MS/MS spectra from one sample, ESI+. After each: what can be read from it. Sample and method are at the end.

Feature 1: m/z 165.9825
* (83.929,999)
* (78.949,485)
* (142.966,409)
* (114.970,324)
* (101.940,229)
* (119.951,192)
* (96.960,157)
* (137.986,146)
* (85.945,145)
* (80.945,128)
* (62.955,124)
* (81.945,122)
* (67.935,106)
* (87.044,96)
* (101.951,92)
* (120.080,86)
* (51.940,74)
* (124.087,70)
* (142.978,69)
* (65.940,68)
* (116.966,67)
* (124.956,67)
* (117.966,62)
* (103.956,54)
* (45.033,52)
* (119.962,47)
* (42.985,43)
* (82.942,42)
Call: Likely inorganic or metal-containing ion. Observed at 871 s. CE 35.

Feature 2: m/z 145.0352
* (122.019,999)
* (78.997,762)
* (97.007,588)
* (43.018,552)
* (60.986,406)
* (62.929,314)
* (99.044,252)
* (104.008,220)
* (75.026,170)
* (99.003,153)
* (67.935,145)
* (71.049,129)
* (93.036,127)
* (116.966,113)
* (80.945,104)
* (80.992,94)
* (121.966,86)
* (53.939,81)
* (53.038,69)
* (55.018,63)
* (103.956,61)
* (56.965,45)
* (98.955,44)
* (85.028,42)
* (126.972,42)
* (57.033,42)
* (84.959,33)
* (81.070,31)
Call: Small ions: 99.044 C5H7O2+, 71.049 C4H7O+, 55.018 C3H3O+, 53.038 C4H5+, 43.018 C2H3O+. Formula: undetermined. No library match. The spectrum may be mixed. Observed at 892 s. CE 35.

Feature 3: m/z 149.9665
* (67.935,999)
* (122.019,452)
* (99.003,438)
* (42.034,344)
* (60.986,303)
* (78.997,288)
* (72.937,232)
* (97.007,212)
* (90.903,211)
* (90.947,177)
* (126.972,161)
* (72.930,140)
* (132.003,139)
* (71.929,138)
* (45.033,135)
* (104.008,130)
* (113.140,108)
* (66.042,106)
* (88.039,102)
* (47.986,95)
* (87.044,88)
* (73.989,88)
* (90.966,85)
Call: Formula: undetermined. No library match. Observed at 866 s. CE 35.

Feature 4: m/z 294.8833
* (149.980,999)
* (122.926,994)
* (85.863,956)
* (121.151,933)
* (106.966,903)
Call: Likely inorganic or metal-containing ion. Observed at 780 s. CE 35.

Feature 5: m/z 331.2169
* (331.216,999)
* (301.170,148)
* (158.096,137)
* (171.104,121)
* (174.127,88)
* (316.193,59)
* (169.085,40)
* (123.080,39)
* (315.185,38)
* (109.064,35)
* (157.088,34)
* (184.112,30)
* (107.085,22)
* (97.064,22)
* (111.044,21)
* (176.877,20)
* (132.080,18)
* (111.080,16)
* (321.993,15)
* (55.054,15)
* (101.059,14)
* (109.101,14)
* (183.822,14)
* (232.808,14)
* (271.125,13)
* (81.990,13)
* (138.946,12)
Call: Best ion formula, uncertain: C23H27N2+. Observed at 778 s. CE 35.
Ranked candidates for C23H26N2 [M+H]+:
- 7% Leucomalachite green, CN(C)c1ccc(C(c2ccccc2)c2ccc(N(C)C)cc2)cc1
- 6% CN(C)c1ccc(C#CCCCC#Cc2ccc(N(C)C)cc2)cc1
- 3% CC1(C)C2=CC3(C)N(CN2c2ccccc21)c1ccccc1C3(C)C
- 84% other
Assigned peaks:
- 55.054 C4H7+
- 107.085 C8H11+
- 109.101 C8H13+
- 132.080 C9H10N+ (C14H17N lost)
- 157.088 C11H11N+•
- 158.096 C11H12N+ (C12H15N lost)
- 171.104 C12H13N+•
- 174.127 C12H16N+ (C11H11N lost)
- 184.112 C13H14N+ (C10H13N lost)
- 301.170 C21H21N2+ (C2H6 lost)
- 315.185 C22H23N2+ (CH4 lost)
- 316.193 C22H24N2+•
- 331.216 precursor

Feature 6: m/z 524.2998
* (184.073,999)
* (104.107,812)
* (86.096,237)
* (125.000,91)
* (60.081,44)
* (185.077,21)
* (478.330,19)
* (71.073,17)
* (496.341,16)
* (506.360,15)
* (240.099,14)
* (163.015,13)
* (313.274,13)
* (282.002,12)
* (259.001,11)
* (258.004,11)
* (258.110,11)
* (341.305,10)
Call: Small ions: 104.107 C5H14NO+, 86.096 C5H12N+. Often a marker: 104.107 (choline); isomers are possible. Formula: undetermined. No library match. The spectrum may be mixed. Observed at 795 s. CE 35.

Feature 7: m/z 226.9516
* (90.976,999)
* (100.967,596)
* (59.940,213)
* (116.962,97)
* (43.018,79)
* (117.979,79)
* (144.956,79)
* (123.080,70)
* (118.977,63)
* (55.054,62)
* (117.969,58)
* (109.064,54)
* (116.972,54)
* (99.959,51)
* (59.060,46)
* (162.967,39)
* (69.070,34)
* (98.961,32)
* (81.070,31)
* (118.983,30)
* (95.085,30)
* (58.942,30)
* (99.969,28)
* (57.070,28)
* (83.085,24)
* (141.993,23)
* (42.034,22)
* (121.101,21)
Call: Likely inorganic or metal-containing ion. Observed at 777 s. CE 35.

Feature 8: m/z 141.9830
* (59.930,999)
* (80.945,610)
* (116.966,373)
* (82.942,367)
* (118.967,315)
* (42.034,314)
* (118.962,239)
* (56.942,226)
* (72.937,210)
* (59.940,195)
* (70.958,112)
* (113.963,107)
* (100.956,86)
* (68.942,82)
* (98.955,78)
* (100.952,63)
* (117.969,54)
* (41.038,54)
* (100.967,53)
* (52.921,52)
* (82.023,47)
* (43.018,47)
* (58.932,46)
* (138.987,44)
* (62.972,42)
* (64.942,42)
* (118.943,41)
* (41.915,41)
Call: Likely inorganic or metal-containing ion. The spectrum may be mixed. Observed at 828 s. CE 35.

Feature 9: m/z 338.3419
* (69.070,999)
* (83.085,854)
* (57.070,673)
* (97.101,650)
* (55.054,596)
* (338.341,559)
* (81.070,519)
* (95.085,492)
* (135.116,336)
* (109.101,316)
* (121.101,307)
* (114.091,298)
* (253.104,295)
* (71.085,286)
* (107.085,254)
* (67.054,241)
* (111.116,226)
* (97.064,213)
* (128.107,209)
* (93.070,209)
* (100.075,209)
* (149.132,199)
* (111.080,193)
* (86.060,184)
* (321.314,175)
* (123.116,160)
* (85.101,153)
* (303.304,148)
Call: C22H44NO+; most likely C22H43NO as [M+H]+. No structure assigned. Likely class: Fatty Acyls. Observed at 745 s. CE 35.
Assigned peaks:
- 55.054 C4H7+
- 57.070 C4H9+
- 67.054 C5H7+
- 69.070 C5H9+
- 71.085 C5H11+
- 81.070 C6H9+
- 83.085 C6H11+
- 85.101 C6H13+
- 86.060 C4H8NO+
- 93.070 C7H9+
- 95.085 C7H11+
- 97.064 C6H9O+
- 97.101 C7H13+
- 100.075 C5H10NO+
- 107.085 C8H11+
- 109.101 C8H13+
- 111.080 C7H11O+
- 111.116 C8H15+
- 114.091 C6H12NO+
- 121.101 C9H13+
- 123.116 C9H15+
- 128.107 C7H14NO+
- 135.116 C10H15+
- 149.132 C11H17+ (C11H27NO lost)
- 303.304 C22H39+ (H2O + NH3 lost)
- 321.314 C22H41O+ (NH3 lost)
- 338.341 precursor

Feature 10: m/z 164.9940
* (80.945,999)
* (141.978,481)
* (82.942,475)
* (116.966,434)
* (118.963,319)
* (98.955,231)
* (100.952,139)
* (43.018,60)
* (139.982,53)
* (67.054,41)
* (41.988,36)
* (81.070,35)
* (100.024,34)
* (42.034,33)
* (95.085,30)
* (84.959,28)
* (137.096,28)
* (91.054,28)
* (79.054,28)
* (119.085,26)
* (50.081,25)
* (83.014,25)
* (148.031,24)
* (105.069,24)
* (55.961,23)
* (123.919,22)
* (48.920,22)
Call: Likely inorganic or metal-containing ion. Observed at 874 s. CE 35.

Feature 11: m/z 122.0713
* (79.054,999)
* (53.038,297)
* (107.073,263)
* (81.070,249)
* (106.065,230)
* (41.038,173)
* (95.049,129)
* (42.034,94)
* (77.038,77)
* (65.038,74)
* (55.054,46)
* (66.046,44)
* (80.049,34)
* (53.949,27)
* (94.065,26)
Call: C6H8N3+; most likely C6H7N3 as [M+H]+. No structure assigned. Observed at 746 s. CE 35.

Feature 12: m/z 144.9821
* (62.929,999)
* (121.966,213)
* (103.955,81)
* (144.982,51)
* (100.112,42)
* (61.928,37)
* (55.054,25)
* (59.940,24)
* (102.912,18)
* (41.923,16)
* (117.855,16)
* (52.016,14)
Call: Likely inorganic or metal-containing ion. The spectrum may be mixed. Observed at 783 s. CE 35.

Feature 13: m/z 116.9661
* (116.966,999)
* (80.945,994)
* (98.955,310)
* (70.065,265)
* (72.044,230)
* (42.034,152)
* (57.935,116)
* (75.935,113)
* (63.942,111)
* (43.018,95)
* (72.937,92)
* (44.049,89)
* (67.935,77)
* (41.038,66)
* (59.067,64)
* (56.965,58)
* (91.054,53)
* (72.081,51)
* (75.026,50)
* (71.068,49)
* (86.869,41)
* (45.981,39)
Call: Likely inorganic or metal-containing ion. Observed at 889 s. CE 35.

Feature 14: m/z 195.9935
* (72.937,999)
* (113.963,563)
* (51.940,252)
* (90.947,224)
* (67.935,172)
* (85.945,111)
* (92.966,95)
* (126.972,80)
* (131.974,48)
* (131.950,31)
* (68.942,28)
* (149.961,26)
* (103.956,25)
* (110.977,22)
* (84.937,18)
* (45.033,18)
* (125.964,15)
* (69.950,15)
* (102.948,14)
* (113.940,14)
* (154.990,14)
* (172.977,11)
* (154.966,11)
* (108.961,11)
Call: Likely inorganic or metal-containing ion. Observed at 801 s. CE 35.

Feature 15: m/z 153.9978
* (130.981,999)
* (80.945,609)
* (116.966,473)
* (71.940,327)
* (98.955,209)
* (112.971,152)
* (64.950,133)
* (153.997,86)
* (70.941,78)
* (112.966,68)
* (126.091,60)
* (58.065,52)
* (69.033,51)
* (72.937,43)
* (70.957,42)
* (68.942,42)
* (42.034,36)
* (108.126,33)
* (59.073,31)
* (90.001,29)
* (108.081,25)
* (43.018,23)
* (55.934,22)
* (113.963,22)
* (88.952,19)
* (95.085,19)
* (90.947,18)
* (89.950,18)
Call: Likely inorganic or metal-containing ion. Observed at 848 s. CE 35.

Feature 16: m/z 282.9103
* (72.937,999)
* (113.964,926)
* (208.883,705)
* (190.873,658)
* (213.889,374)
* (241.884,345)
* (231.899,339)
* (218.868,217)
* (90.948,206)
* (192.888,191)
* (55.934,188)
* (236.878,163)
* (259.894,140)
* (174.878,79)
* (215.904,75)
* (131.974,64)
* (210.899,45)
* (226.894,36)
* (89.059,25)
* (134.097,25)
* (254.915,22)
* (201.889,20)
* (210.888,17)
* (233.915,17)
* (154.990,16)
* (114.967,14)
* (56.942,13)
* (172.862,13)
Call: Likely inorganic or metal-containing ion. Observed at 821 s. CE 35.

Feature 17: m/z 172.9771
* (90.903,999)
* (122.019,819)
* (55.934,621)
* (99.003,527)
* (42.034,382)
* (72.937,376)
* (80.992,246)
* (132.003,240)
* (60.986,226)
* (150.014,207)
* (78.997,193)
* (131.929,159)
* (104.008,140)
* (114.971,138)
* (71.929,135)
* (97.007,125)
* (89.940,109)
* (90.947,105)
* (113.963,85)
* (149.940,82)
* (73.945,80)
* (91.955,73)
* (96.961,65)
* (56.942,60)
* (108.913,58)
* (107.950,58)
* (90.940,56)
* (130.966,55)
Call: Likely inorganic or metal-containing ion. Observed at 814 s. CE 35.

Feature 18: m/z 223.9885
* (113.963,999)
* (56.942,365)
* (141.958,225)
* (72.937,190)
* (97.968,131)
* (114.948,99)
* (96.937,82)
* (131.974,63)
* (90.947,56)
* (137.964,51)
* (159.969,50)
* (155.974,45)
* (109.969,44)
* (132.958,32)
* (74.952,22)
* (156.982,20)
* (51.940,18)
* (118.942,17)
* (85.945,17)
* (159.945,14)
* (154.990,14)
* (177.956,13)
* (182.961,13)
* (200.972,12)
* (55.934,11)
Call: Likely inorganic or metal-containing ion. Observed at 811 s. CE 35.

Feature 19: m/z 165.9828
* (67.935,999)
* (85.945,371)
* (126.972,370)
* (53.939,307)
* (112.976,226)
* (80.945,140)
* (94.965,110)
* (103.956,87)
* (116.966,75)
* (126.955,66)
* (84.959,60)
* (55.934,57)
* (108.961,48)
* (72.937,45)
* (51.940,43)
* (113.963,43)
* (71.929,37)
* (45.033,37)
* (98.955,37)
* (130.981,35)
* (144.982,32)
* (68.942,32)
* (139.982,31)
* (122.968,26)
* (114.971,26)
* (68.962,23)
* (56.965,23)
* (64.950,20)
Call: Likely inorganic or metal-containing ion. Observed at 831 s. CE 35.

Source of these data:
Sample origin: Homo sapiens
Instrument: Thermo Orbitrap Fusion Lumos Tribrid
Study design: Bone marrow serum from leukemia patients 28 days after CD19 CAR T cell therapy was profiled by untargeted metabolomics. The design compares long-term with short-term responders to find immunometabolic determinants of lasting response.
Material: bone marrow serum
Method: reversed-phase positive
Treatment: CD19 CAR T cell therapy
Clinical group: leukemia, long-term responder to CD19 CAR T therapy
Time: day 28 after CAR T infusion
Project: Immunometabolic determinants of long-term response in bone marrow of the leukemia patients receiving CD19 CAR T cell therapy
